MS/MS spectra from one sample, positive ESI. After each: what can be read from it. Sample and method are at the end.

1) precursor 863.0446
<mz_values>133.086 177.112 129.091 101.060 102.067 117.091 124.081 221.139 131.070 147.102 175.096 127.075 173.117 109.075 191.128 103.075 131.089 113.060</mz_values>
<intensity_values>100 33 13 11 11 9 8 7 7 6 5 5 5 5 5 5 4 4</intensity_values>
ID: Fragments with one fitting formula: 173.117 C9H17O3+, 147.102 C7H15O3+, 131.070 C6H11O3+, 129.091 C7H13O2+, 127.075 C7H11O2+, 117.091 C6H13O2+, 101.060 C5H9O2+. RT 503 s.

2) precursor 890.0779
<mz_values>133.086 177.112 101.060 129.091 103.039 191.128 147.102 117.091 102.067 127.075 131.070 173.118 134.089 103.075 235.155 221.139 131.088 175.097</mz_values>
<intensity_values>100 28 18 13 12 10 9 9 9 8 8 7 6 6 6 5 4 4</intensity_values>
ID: Fragments with one fitting formula: 173.118 C9H17O3+, 147.102 C7H15O3+, 131.070 C6H11O3+, 129.091 C7H13O2+, 127.075 C7H11O2+, 117.091 C6H13O2+, 103.075 C5H11O2+, 103.039 C4H7O3+, 101.060 C5H9O2+. RT 503 s.

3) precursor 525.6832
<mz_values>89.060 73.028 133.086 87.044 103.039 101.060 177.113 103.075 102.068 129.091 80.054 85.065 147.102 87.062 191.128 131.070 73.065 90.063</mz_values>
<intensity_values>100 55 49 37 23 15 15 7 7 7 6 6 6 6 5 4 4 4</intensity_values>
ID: Fragments with one fitting formula: 147.102 C7H15O3+, 129.091 C7H13O2+, 103.075 C5H11O2+, 103.039 C4H7O3+, 101.060 C5H9O2+, 89.060 C4H9O2+, 87.044 C4H7O2+, 85.065 C5H9O+, 73.028 C3H5O2+. RT 503 s.

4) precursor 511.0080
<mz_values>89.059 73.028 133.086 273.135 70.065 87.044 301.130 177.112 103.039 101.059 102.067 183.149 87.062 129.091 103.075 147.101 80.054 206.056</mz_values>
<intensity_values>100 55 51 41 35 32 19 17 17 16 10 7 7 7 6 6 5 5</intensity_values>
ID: Fragments with one fitting formula: 103.039 C4H7O3+, 89.059 C4H9O2+, 87.044 C4H7O2+, 73.028 C3H5O2+, 70.065 C4H8N+. RT 504 s.

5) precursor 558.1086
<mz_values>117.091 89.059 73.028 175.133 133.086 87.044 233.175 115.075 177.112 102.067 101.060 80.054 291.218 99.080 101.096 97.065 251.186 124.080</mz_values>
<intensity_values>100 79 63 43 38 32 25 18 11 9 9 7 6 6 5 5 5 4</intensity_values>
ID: Fragments with one fitting formula: 117.091 C6H13O2+, 115.075 C6H11O2+, 101.096 C6H13O+, 101.060 C5H9O2+, 99.080 C6H11O+, 89.059 C4H9O2+, 87.044 C4H7O2+, 73.028 C3H5O2+. RT 504 s.

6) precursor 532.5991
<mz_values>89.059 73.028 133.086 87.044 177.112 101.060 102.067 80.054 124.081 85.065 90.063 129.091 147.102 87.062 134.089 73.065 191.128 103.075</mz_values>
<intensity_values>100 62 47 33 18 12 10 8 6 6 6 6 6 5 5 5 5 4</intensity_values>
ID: Fragments with one fitting formula: 147.102 C7H15O3+, 129.091 C7H13O2+, 89.059 C4H9O2+, 87.044 C4H7O2+, 73.028 C3H5O2+. RT 504 s.

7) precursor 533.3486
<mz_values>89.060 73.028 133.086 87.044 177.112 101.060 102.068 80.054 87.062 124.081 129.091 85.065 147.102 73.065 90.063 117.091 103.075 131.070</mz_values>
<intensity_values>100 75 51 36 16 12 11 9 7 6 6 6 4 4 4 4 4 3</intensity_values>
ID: Tentative formulas, best first: C31H49O7+ (83% of fragment height). Top candidate: [M+H]+ of C31H48O7. If C31H49O7+: fragments: 147.102 C7H15O3+, 129.091 C7H13O2+, 101.060 C5H9O2+, 87.044 C4H7O2+, 85.065 C5H9O+, 73.065 C4H9O+, 73.028 C3H5O2+. RT 504 s.

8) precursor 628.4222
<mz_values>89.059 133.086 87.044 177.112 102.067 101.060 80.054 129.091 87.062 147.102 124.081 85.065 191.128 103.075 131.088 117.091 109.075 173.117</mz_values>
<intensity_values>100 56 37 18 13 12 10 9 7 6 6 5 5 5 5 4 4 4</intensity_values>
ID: Fragments with one fitting formula: 147.102 C7H15O3+, 129.091 C7H13O2+, 89.059 C4H9O2+, 87.044 C4H7O2+. RT 506 s.

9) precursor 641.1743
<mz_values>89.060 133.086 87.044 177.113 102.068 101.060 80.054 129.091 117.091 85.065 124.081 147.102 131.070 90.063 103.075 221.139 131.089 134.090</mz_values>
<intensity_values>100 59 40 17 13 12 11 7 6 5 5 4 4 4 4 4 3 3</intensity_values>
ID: Tentative formulas, best first: C28H33O17+ (83% of fragment height). Top candidate: [M+H]+ of C28H32O17. If C28H33O17+: peaks explained: 177.113 C8H17O4+, 147.102 C7H15O3+, 131.070 C6H11O3+, 129.091 C7H13O2+, 117.091 C6H13O2+, 101.060 C5H9O2+, 89.060 C4H9O2+, 87.044 C4H7O2+, 85.065 C5H9O+. RT 507 s.

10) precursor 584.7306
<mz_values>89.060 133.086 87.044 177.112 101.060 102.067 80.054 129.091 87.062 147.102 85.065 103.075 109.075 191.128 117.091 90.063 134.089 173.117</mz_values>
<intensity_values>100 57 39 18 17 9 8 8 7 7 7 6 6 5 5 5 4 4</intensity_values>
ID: Fragments with one fitting formula: 147.102 C7H15O3+, 89.060 C4H9O2+, 87.044 C4H7O2+. RT 508 s.

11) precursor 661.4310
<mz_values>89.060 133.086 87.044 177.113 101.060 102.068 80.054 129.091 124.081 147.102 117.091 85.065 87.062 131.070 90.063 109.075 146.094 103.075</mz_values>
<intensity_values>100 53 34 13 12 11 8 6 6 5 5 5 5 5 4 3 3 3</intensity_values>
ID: Fragments with one fitting formula: 147.102 C7H15O3+, 129.091 C7H13O2+, 101.060 C5H9O2+, 89.060 C4H9O2+, 87.044 C4H7O2+. Tentative formulas, best first: C38H61O9+ (79% of fragment height). RT 509 s.

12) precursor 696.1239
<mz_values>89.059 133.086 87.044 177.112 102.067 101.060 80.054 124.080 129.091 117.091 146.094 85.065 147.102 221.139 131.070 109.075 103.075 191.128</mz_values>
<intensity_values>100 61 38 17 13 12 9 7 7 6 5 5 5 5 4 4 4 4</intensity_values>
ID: Fragments with one fitting formula: 129.091 C7H13O2+, 89.059 C4H9O2+, 87.044 C4H7O2+. Tentative formulas, best first: C32H26NO17+ (86% of fragment height). RT 509 s.

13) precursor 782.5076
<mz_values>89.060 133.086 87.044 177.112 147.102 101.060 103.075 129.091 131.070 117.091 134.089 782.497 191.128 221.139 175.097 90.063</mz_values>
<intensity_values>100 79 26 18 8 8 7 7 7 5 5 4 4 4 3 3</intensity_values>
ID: Best ion formula, uncertain: C35H76NO17+. Confidence 0.63. RT 510 s.
Annotated peaks: 191.128 C9H19O4+; 177.112 C8H17O4+; 147.102 C7H15O3+; 131.070 C6H11O3+; 129.091 C7H13O2+; 117.091 C6H13O2+; 103.075 C5H11O2+; 101.060 C5H9O2+; 89.060 C4H9O2+; 87.044 C4H7O2+

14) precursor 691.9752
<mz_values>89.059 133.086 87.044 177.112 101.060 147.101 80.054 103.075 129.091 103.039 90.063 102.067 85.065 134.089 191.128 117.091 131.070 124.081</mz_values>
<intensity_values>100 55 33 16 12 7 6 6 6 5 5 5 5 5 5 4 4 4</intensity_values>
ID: Fragments with one fitting formula: 129.091 C7H13O2+, 103.039 C4H7O3+, 89.059 C4H9O2+, 87.044 C4H7O2+. RT 512 s.

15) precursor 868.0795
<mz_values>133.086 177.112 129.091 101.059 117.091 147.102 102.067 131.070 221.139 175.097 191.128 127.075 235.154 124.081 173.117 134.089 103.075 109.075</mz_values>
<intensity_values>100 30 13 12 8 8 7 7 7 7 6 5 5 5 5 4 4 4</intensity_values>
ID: Fragments with one fitting formula: 147.102 C7H15O3+, 131.070 C6H11O3+, 127.075 C7H11O2+. RT 513 s.

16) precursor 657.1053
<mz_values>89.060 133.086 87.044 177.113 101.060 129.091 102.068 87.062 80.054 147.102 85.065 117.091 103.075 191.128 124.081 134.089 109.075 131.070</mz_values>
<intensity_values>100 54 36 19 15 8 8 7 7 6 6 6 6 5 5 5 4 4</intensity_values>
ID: Fragments with one fitting formula: 147.102 C7H15O3+, 129.091 C7H13O2+, 117.091 C6H13O2+, 103.075 C5H11O2+, 101.060 C5H9O2+, 89.060 C4H9O2+, 87.044 C4H7O2+, 85.065 C5H9O+. Tentative formulas, best first: C25H25N2O19+ (82% of fragment height). RT 518 s.

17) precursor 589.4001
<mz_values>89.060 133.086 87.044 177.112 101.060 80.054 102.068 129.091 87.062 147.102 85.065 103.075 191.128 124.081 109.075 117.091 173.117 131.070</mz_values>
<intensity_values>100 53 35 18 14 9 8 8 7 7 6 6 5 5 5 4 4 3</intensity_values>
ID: Fragments with one fitting formula: 147.102 C7H15O3+, 129.091 C7H13O2+, 103.075 C5H11O2+, 101.060 C5H9O2+, 89.060 C4H9O2+, 87.044 C4H7O2+, 85.065 C5H9O+. Tentative formulas, best first: C30H58N2O7P+ (85% of fragment height). RT 519 s.

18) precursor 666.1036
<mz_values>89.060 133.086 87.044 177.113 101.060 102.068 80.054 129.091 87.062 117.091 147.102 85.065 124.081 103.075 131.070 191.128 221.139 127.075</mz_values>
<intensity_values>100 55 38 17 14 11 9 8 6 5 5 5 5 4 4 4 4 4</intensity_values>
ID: Fragments with one fitting formula: 147.102 C7H15O3+, 129.091 C7H13O2+, 117.091 C6H13O2+, 101.060 C5H9O2+, 89.060 C4H9O2+, 87.044 C4H7O2+, 85.065 C5H9O+. Tentative formulas, best first: C20H28NO24+ (83% of fragment height). RT 520 s.

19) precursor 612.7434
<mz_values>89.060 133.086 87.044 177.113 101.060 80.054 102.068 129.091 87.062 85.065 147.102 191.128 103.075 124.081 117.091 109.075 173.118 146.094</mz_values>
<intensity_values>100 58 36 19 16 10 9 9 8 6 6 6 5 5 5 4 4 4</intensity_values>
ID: Fragments with one fitting formula: 147.102 C7H15O3+, 129.091 C7H13O2+, 103.075 C5H11O2+, 101.060 C5H9O2+, 89.060 C4H9O2+, 87.044 C4H7O2+, 85.065 C5H9O+. RT 520 s.

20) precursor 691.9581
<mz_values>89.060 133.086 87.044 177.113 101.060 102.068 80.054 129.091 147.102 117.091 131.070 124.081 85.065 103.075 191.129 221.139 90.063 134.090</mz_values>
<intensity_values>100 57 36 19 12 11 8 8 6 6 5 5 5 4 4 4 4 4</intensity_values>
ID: Fragments with one fitting formula: 147.102 C7H15O3+, 131.070 C6H11O3+, 129.091 C7H13O2+, 117.091 C6H13O2+, 101.060 C5H9O2+, 89.060 C4H9O2+, 87.044 C4H7O2+, 85.065 C5H9O+. RT 521 s.

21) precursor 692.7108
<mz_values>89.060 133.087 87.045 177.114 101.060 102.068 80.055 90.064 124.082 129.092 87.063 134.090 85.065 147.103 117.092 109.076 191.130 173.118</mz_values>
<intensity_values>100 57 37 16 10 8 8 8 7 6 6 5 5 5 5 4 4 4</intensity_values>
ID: Fragments with one fitting formula: 101.060 C5H9O2+, 89.060 C4H9O2+, 87.045 C4H7O2+, 85.065 C5H9O+. RT 521 s.

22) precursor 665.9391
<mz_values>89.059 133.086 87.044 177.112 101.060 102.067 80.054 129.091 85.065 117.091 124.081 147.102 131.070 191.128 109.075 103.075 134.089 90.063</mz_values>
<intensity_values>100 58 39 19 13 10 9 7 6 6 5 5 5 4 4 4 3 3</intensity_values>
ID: Fragments with one fitting formula: 129.091 C7H13O2+, 117.091 C6H13O2+, 89.059 C4H9O2+, 87.044 C4H7O2+. RT 522 s.

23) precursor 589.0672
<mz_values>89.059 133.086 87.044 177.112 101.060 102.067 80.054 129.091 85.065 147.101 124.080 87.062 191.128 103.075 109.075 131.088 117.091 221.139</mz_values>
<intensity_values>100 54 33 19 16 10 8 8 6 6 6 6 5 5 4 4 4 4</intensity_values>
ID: Tentative formulas, best first: C22H21O19+ (80% of fragment height); C15H26O22P+ (80% of fragment height). Top candidate: [M+H]+ of C22H20O19. If C22H21O19+: fragment formulas: 129.091 C7H13O2+, 103.075 C5H11O2+, 101.060 C5H9O2+, 89.059 C4H9O2+, 87.044 C4H7O2+, 85.065 C5H9O+. RT 524 s.

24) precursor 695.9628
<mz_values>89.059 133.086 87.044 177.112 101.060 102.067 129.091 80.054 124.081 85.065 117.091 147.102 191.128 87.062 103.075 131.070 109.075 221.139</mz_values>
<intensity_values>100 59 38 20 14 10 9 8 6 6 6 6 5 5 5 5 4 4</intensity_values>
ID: Fragments with one fitting formula: 147.102 C7H15O3+, 129.091 C7H13O2+, 117.091 C6H13O2+, 89.059 C4H9O2+, 87.044 C4H7O2+. RT 528 s.

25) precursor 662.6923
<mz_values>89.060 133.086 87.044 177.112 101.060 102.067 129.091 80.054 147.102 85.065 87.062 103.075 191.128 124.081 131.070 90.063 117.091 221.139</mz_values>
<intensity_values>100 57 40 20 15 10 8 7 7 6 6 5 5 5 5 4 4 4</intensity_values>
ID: Fragments with one fitting formula: 147.102 C7H15O3+, 129.091 C7H13O2+, 101.060 C5H9O2+, 89.060 C4H9O2+, 87.044 C4H7O2+, 85.065 C5H9O+. RT 529 s.

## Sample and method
Sample origin: Escherichia coli
MS platform: Orbitrap ID-X
Method: Orbitrap ID-X LC-MS/MS
Extract: XAD resin
Project: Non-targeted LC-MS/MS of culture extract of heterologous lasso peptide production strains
